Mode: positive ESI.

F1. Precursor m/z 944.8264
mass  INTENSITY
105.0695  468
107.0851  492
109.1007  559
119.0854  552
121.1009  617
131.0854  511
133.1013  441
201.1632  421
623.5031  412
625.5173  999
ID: Low-mass fragments fit 133.1013 C10H13+, 131.0854 C10H11+, 121.1009 C9H13+, 119.0854 C9H11+, 109.1007 C8H13+, 107.0851 C8H11+, 105.0695 C8H9+. No confident formula. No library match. The spectrum may be mixed. RT = 20.2 min Collision energy 30.

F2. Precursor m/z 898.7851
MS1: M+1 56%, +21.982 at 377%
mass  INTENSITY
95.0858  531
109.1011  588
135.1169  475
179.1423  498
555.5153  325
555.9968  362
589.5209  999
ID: Tentative composition C57H104NO6+. RT = 20.2 min Collision energy 30.
Peak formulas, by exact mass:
- 95.0858 C7H11+
- 109.1011 C8H13+
- 135.1169 C10H15+
- 179.1423 C12H19O+

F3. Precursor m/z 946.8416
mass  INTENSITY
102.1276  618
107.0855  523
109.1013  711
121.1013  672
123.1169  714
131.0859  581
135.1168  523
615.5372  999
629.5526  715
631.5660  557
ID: Low-mass fragments fit 135.1168 C10H15+, 123.1169 C9H15+, 121.1013 C9H13+, 109.1013 C8H13+, 107.0855 C8H11+, 102.1276 C6H16N+. No confident formula. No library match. The spectrum may be mixed. RT = 20.2 min Collision energy 30.

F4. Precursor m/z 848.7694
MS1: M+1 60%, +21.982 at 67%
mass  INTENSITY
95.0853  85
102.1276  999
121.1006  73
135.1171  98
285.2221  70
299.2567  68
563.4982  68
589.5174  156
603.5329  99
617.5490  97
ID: Tentative composition C53H102NO6+. Class: Glycerolipids. RT = 20.2 min Collision energy 30.
Peak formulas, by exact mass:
- 95.0853 C7H11+
- 121.1006 C9H13+
- 135.1171 C10H15+
- 299.2567 C18H35O3+
- 589.5174 C38H69O4+
- 603.5329 C39H71O4+
- 617.5490 C40H73O4+

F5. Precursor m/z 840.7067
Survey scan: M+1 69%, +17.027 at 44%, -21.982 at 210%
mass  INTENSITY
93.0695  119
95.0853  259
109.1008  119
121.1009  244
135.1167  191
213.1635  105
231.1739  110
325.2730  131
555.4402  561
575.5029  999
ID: Tentative composition C53H94NO6+. RT = 20.2 min Collision energy 30.
Peak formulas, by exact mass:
- 93.0695 C7H9+
- 95.0853 C7H11+
- 109.1008 C8H13+
- 121.1009 C9H13+
- 135.1167 C10H15+
- 213.1635 C16H21+
- 231.1739 C16H23O+
- 325.2730 C20H37O3+
- 555.4402 C36H59O4+
- 575.5029 C37H67O4+

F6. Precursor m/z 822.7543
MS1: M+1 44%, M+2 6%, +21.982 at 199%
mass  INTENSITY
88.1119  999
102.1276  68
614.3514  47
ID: Tentative composition C51H100NO6+. RT = 20.2 min Collision energy 30.

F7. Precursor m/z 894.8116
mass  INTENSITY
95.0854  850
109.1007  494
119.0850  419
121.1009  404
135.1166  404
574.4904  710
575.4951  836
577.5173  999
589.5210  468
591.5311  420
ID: Tentative composition C55H108NO7+. The spectrum may be mixed. RT = 20.2 min Collision energy 30.
Peak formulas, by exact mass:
- 95.0854 C7H11+
- 109.1007 C8H13+
- 119.0850 C9H11+
- 121.1009 C9H13+
- 135.1166 C10H15+
- 577.5173 C37H69O4+

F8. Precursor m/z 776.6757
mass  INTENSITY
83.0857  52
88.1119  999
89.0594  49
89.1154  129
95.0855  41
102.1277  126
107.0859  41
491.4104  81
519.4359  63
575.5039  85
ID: Tentative composition C48H90NO6+. Class: Glycerolipids. The spectrum may be mixed. RT = 20.2 min Collision energy 30.
Peak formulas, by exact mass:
- 83.0857 C6H11+
- 95.0855 C7H11+
- 107.0859 C8H11+

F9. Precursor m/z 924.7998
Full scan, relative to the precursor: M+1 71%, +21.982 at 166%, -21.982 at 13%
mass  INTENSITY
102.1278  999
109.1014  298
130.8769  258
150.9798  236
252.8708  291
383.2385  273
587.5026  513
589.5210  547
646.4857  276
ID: Tentative composition C59H106NO6+. Class: Glycerolipids. RT = 20.2 min Collision energy 30.
Peak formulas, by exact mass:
- 109.1014 C8H13+
- 587.5026 C38H67O4+
- 589.5210 C41H67NO+•

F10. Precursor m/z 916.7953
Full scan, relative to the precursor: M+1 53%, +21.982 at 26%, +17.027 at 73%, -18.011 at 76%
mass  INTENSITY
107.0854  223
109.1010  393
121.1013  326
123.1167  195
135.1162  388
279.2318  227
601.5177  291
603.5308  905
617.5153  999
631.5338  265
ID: Tentative composition C57H106NO7+. RT = 20.2 min Collision energy 30.
Peak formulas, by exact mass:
- 107.0854 C8H11+
- 109.1010 C8H13+
- 121.1013 C9H13+
- 123.1167 C9H15+
- 135.1162 C10H15+
- 279.2318 C18H31O2+
- 601.5177 C39H69O4+

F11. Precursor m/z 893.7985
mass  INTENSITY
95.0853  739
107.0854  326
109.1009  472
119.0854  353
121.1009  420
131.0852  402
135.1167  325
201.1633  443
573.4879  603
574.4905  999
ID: Tentative composition C55H106NO7+. What was isolated is the M+1 isotope of that ion. The spectrum may be mixed. RT = 20.2 min Collision energy 30.

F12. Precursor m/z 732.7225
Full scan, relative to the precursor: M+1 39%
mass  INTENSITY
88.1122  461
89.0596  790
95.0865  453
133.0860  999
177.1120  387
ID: Tentative composition C48H94NO3+. This ion alone may not settle the call. RT = 20.2 min Collision energy 30.
Peak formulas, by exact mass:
- 88.1122 C5H14N+

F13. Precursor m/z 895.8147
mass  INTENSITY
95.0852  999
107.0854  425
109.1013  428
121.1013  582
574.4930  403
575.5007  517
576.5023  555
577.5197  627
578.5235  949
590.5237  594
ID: Low-mass fragments fit 121.1013 C9H13+, 109.1013 C8H13+, 107.0854 C8H11+, 95.0852 C7H11+. No confident formula. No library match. The spectrum may be mixed. RT = 20.2 min Collision energy 30.

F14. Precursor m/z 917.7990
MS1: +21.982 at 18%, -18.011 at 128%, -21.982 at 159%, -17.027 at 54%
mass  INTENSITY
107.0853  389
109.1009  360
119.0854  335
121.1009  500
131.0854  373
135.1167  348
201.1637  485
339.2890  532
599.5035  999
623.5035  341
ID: Tentative composition C57H106NO7+. RT = 20.2 min Collision energy 30.

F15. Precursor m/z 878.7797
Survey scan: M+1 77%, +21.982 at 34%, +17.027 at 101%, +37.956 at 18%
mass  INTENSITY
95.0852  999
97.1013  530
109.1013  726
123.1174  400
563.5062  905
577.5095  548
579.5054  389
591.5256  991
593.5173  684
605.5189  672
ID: Tentative composition C54H104NO7+. RT = 20.2 min Collision energy 30.

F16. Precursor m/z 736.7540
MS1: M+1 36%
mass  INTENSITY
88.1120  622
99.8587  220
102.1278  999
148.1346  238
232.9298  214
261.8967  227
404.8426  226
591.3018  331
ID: Low-mass fragments fit 102.1278 C6H16N+, 88.1120 C5H14N+. No confident formula. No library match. RT = 20.2 min Collision energy 30.

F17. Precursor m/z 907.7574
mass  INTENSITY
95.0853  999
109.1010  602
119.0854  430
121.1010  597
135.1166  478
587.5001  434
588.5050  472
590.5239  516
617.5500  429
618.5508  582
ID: Tentative composition C58H100NO6+. RT = 20.2 min Collision energy 30.

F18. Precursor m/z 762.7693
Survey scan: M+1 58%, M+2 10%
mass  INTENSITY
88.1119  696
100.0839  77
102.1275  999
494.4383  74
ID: Tentative composition C50H100NO3+. A better scan would help confirm this. RT = 20.2 min Collision energy 30.
Peak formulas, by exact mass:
- 88.1119 C5H14N+
- 102.1275 C6H16N+

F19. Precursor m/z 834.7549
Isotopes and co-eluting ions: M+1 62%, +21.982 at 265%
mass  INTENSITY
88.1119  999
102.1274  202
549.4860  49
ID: Tentative composition C52H100NO6+. RT = 20.2 min Collision energy 30.
Peak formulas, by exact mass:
- 88.1119 C5H14N+
- 102.1274 C6H16N+
- 549.4860 C35H65O4+

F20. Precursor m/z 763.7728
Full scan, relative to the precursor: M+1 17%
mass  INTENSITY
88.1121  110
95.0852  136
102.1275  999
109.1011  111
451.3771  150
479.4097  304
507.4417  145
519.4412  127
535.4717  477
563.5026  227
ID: Tentative composition C50H100NO3+. What was isolated is the M+1 isotope of that ion. RT = 20.2 min Collision energy 30.

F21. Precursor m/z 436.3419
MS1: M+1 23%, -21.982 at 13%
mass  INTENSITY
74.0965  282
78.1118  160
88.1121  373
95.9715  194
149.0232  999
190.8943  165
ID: Tentative composition C26H46NO4+. Class: Benzene and substituted derivatives. RT = 20.2 min Collision energy 30.
Peak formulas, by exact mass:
- 149.0232 C8H5O3+

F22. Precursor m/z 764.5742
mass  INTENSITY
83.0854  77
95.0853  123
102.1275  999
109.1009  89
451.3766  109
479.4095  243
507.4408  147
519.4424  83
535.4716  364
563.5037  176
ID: Low-mass fragments fit 109.1009 C8H13+, 102.1275 C6H16N+, 95.0853 C7H11+, 83.0854 C6H11+. No confident formula. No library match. The spectrum may be mixed. RT = 20.2 min Collision energy 30.

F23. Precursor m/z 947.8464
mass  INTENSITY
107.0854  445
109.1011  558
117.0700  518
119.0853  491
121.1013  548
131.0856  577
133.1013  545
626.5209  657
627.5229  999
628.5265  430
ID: Low-mass fragments fit 133.1013 C10H13+, 131.0856 C10H11+, 121.1013 C9H13+, 119.0853 C9H11+, 117.0700 C9H9+, 109.1011 C8H13+, 107.0854 C8H11+. No confident formula. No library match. The spectrum may be mixed. RT = 20.2 min Collision energy 30.

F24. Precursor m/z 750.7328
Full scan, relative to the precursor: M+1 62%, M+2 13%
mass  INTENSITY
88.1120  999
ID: Tentative composition C48H96NO4+. A better scan would help confirm this. RT = 20.3 min Collision energy 30.

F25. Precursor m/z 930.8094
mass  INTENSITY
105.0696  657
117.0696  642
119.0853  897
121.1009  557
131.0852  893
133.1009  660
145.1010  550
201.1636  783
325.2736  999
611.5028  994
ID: Low-mass fragments fit 145.1010 C11H13+, 133.1009 C10H13+, 131.0852 C10H11+, 121.1009 C9H13+, 119.0853 C9H11+, 117.0696 C9H9+, 105.0696 C8H9+. No confident formula. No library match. The spectrum may be mixed. RT = 20.3 min Collision energy 30.

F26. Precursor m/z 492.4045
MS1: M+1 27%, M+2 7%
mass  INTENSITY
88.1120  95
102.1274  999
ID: Tentative composition C30H54NO4+. RT = 20.3 min Collision energy 30.
Peak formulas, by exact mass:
- 88.1120 C5H14N+
- 102.1274 C6H16N+

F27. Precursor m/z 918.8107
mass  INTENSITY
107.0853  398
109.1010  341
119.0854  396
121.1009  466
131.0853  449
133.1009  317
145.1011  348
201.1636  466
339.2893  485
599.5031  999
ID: Low-mass fragments fit 145.1011 C11H13+, 133.1009 C10H13+, 131.0853 C10H11+, 121.1009 C9H13+, 119.0854 C9H11+, 109.1010 C8H13+, 107.0853 C8H11+. No confident formula. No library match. The spectrum may be mixed. RT = 20.3 min Collision energy 30.

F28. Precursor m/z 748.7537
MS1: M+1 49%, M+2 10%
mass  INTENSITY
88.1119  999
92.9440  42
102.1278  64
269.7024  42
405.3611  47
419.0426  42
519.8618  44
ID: Tentative composition C49H98NO3+. A better scan would help confirm this. RT = 20.3 min Collision energy 30.
Peak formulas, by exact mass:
- 88.1119 C5H14N+
- 102.1278 C6H16N+

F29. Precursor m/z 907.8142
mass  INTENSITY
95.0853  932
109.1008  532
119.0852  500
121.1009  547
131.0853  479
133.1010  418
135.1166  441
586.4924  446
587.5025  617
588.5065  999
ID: Low-mass fragments fit 135.1166 C10H15+, 133.1010 C10H13+, 131.0853 C10H11+, 121.1009 C9H13+, 119.0852 C9H11+, 109.1008 C8H13+, 95.0853 C7H11+. No confident formula. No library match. The spectrum may be mixed. RT = 20.3 min Collision energy 30.

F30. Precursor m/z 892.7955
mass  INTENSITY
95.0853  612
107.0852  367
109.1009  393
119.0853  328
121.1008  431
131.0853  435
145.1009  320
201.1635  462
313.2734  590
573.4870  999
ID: Tentative composition C55H106NO7+. A better scan would help confirm this. The spectrum may be mixed. RT = 20.3 min Collision energy 30.
Peak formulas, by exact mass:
- 95.0853 C7H11+
- 107.0852 C8H11+
- 109.1009 C8H13+
- 119.0853 C9H11+
- 121.1008 C9H13+
- 131.0853 C10H11+
- 145.1009 C11H13+
- 201.1635 C15H21+
- 313.2734 C19H37O3+

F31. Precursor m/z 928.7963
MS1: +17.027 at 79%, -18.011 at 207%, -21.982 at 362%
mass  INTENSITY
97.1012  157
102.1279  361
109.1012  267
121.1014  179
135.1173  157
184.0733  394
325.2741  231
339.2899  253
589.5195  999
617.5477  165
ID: Low-mass fragments fit 109.1012 C8H13+, 102.1279 C6H16N+, 97.1012 C7H13+. No confident formula. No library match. RT = 20.3 min Collision energy 30.

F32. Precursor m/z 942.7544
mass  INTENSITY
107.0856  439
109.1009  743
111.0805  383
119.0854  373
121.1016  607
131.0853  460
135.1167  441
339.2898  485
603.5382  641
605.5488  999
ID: Likely formula C61H96O6 ([M+NH4]+, ion C61H100NO6+). The spectrum may be mixed. RT = 20.3 min Collision energy 30.
Peak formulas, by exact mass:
- 107.0856 C8H11+
- 109.1009 C8H13+
- 111.0805 C7H11O+
- 119.0854 C9H11+
- 121.1016 C9H13+
- 131.0853 C10H11+
- 135.1167 C10H15+
- 605.5488 C39H73O4+

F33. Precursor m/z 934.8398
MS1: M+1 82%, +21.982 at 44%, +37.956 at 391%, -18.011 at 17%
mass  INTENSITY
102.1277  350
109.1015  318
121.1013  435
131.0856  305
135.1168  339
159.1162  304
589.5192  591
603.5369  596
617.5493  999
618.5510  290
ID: Low-mass fragments fit 159.1162 C12H15+, 135.1168 C10H15+, 131.0856 C10H11+, 121.1013 C9H13+, 102.1277 C6H16N+. No confident formula. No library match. RT = 20.3 min Collision energy 30.

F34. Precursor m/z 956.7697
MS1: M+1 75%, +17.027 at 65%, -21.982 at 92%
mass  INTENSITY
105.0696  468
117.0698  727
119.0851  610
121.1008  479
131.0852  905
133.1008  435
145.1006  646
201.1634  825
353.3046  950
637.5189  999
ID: Tentative composition C60H103NNaO6+. This ion alone may not settle the call. RT = 20.3 min Collision energy 30.
Peak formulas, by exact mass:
- 105.0696 C8H9+
- 117.0698 C9H9+
- 119.0851 C9H11+
- 121.1008 C9H13+
- 131.0852 C10H11+
- 133.1008 C10H13+
- 145.1006 C11H13+
- 201.1634 C15H21+
- 353.3046 C22H41O3+
- 637.5189 C42H69O4+

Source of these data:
Sample origin: Caenorhabditis elegans
Mass spectrometer: Thermo Orbitrap ID-X Tribrid
Genotype: wild type
Time: day 1 adult
Material: whole worms (day 1 adults)
Medium: NGM plates with OP50, 51 mM NaCl
Method: positive mode lipidomics, C18
This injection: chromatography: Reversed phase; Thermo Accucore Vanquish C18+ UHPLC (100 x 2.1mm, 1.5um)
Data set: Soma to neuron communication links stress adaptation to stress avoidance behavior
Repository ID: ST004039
